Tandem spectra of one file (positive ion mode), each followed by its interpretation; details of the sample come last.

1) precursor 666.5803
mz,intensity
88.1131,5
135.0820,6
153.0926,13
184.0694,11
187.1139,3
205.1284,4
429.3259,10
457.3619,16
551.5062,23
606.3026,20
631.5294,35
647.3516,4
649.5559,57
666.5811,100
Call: Neutral losses: NH3 to 649.5559. By mass alone: 88.1131 C5H14N+. Eluted at 9.8 min.

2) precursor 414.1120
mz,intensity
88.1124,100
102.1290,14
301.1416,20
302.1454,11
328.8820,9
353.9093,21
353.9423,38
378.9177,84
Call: By mass alone: 102.1290 C6H16N+, 88.1124 C5H14N+. Eluted at 11.7 min.

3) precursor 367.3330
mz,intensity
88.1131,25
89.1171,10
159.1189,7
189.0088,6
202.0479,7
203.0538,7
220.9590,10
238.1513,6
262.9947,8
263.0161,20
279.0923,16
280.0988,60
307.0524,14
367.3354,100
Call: By mass alone: 88.1131 C5H14N+. Eluted at 11.0 min.

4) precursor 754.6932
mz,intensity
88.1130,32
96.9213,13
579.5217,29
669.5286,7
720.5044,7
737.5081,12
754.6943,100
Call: Best ion formula, uncertain: C46H92NO6+. A better scan would help confirm this. Eluted at 9.1 min.

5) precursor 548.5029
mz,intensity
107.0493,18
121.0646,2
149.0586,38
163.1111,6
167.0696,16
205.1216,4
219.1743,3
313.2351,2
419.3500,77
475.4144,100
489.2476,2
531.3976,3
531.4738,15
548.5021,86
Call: Likely Irganox 1076, CCCCCCCCCCCCCCCCCCOC(=O)CCc1cc(C(C)(C)C)c(O)c(C(C)(C)C)c1 or a close isomer (C35H62O3, [M+NH4]+). Eluted at 8.3 min.
Peak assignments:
m/z 107.0493 C7H7O+
m/z 149.0586 C9H9O2+
m/z 163.1111 C11H15O+
m/z 167.0696 C9H11O3+
m/z 419.3500 C27H47O3+
m/z 475.4144 C31H55O3+
m/z 531.4738 C35H63O3+
m/z 548.5021 C35H66NO3+ (precursor)
Candidates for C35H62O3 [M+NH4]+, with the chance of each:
Irganox 1076, CCCCCCCCCCCCCCCCCCOC(=O)CCc1cc(C(C)(C)C)c(O)c(C(C)(C)C)c1 (0.43)
octadecyl 3-(2,3-ditert-butyl-4-hydroxyphenyl)propanoate, CCCCCCCCCCCCCCCCCCOC(=O)CCc1ccc(O)c(C(C)(C)C)c1C(C)(C)C (0.03)
other (0.54)

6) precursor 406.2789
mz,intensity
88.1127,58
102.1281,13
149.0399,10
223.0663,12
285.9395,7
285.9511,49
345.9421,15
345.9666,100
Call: By mass alone: 102.1281 C6H16N+, 88.1127 C5H14N+. Eluted at 11.0 min.

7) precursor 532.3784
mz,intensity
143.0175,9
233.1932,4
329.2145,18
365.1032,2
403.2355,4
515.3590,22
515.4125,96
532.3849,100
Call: Best ion formula, uncertain: C28H54NO8+. Eluted at 12.1 min.

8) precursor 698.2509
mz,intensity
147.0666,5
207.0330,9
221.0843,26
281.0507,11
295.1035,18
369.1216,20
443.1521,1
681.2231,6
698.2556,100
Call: Reads as siloxane background ion. Eluted at 8.7 min.

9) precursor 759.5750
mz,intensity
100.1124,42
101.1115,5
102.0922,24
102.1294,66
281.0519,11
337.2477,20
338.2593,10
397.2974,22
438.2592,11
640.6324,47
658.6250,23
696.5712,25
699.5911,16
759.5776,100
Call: By mass alone: 102.0922 C5H12NO+, 100.1124 C6H14N+. Eluted at 9.2 min.

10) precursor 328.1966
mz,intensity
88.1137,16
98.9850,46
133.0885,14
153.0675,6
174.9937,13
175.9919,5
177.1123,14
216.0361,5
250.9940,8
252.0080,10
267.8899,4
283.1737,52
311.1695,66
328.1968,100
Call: Neutral losses: NH3 to 311.1695. Eluted at 11.9 min.

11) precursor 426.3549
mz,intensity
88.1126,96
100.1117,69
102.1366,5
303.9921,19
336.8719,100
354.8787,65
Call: By mass alone: 100.1117 C6H14N+, 88.1126 C5H14N+. Eluted at 9.6 min.

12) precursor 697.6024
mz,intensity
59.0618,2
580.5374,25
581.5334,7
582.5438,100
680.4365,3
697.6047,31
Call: Reads as inorganic or metal-containing ion. Eluted at 8.8 min.

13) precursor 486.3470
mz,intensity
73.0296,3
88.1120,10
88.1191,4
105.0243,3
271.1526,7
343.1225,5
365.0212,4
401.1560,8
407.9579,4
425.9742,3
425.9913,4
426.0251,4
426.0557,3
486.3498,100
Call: By mass alone: 88.1120 C5H14N+, 73.0296 C3H5O2+. Eluted at 11.4 min.

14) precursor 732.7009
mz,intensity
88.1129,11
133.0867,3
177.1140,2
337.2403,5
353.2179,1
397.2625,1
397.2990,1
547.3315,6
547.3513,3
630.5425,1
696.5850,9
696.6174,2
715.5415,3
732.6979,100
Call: By mass alone: 133.0867 C6H13O3+, 88.1129 C5H14N+. Eluted at 9.1 min.

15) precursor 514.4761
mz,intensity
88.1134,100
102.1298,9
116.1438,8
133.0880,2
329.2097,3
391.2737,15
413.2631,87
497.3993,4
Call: By mass alone: 116.1438 C7H18N+, 88.1134 C5H14N+. Eluted at 11.4 min.

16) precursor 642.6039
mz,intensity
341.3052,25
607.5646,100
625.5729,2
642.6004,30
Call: Best ion formula, uncertain: C39H80NO5+. Eluted at 8.9 min.
Peak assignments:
m/z 341.3052 C21H41O3+
m/z 607.5646 C39H75O4+
m/z 642.6004 C39H80NO5+ (precursor)

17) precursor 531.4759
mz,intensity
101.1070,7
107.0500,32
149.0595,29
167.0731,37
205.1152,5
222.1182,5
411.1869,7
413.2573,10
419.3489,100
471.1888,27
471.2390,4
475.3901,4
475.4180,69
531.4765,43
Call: Ion formula C35H63O3+; adduct and structure open. A better scan would help confirm this. Eluted at 8.2 min.

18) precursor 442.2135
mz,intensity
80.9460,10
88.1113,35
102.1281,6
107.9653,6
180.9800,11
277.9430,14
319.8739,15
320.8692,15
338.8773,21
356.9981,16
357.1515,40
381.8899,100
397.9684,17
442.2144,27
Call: By mass alone: 102.1281 C6H16N+, 88.1113 C5H14N+. Eluted at 10.8 min.

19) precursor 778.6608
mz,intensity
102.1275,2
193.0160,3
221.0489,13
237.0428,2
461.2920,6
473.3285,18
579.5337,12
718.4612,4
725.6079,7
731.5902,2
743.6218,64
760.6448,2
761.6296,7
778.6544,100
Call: Best ion formula, uncertain: C47H88NO7+. Eluted at 8.5 min.
Peak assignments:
m/z 579.5337 C37H71O4+
m/z 725.6079 C47H81O5+
m/z 743.6218 C47H83O6+
m/z 761.6296 C47H85O7+
m/z 778.6544 C47H88NO7+ (precursor)

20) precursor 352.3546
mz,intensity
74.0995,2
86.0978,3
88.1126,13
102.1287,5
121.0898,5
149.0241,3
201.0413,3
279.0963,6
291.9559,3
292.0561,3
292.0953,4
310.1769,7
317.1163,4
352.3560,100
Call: By mass alone: 102.1287 C6H16N+, 88.1126 C5H14N+, 86.0978 C5H12N+. Eluted at 11.3 min.

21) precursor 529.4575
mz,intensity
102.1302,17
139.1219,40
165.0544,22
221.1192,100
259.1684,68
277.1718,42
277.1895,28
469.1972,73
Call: Best ion formula, uncertain: C35H61O3+. A better scan would help confirm this. Eluted at 8.4 min.

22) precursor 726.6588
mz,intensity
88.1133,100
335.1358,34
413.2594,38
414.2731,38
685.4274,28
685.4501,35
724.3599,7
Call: Ion formula C44H88NO6+; adduct and structure open. A better scan would help confirm this. Eluted at 8.7 min.

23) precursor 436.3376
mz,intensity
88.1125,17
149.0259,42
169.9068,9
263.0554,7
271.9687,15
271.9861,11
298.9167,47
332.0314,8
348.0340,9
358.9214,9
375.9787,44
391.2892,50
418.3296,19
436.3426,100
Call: Neutral losses: H2O to 418.3296. By mass alone: 88.1125 C5H14N+. Eluted at 11.3 min.

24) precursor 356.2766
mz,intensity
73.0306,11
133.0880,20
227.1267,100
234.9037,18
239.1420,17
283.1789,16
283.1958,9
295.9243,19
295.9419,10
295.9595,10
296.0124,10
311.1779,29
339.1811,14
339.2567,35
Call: Unassigned. Eluted at 9.4 min.

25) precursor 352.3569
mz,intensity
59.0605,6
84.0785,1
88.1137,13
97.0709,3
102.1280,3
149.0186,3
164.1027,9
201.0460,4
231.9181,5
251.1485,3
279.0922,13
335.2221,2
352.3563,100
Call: Best ion formula, uncertain: C23H46NO+. Eluted at 9.4 min.

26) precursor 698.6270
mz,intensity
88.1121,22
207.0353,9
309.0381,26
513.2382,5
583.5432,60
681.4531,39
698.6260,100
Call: Best ion formula, uncertain: C42H84NO6+. Eluted at 8.3 min.
Peak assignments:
m/z 88.1121 C5H14N+
m/z 583.5432 C40H71O2+
m/z 698.6260 C42H84NO6+ (precursor)

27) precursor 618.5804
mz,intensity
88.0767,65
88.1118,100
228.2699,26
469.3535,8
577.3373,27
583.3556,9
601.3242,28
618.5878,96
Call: Tentatively the lipid Cer 38:0;O2 (C38H77NO3, [M+Na]+). Another ion of the same compound would help confirm this. Eluted at 8.2 min.
Peak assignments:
m/z 88.0767 C4H10NO+
m/z 88.1118 C5H14N+
m/z 228.2699 C15H34N+

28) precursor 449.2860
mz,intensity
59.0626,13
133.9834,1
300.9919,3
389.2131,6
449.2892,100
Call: Best ion formula, uncertain: C24H42NaO6+. Another ion of the same compound would help confirm this. Eluted at 10.6 min.

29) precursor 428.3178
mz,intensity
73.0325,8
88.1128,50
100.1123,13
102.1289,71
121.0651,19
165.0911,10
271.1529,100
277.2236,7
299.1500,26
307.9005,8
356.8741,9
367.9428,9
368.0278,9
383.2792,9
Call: By mass alone: 102.1289 C6H16N+, 100.1123 C6H14N+, 88.1128 C5H14N+. Eluted at 8.8 min.

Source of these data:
Run details: method: QTOF positive mode; run type: standard; material: lipid standards
Title: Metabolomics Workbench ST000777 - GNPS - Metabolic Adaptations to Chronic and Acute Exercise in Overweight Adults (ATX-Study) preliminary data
Keywords: Metabolomics Workbench, ST000777, MS analysis
Accession: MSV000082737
